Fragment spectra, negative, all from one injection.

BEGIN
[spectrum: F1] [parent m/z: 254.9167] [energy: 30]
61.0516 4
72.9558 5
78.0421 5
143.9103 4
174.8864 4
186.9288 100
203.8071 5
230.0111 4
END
Reads as inorganic or metal-containing ion. Retention time: 25.1 min.

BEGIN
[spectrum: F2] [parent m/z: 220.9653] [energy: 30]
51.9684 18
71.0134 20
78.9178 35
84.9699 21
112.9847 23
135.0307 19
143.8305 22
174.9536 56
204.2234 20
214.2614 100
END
Unknown. Retention time: 25.1 min.

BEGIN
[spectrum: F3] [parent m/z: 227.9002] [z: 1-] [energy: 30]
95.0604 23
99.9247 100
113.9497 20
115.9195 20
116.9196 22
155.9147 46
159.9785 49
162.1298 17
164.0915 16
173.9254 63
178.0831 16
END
Reads as inorganic or metal-containing ion. Retention time: 25.1 min.

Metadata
MS platform: Thermo Q Exactive HF-X Orbitrap
Preparation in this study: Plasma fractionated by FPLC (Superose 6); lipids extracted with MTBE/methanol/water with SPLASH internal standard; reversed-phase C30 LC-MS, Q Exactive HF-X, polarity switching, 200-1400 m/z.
Method: reversed phase C30, polarity switching
Run type: pooled QC
Sample: material: Blood (plasma); sample source: Plasma VLDL Fraction; chromatography: Reversed phase; Thermo Accucore C30 (150 x 2.1 mm, 2.6 µm)
Dataset: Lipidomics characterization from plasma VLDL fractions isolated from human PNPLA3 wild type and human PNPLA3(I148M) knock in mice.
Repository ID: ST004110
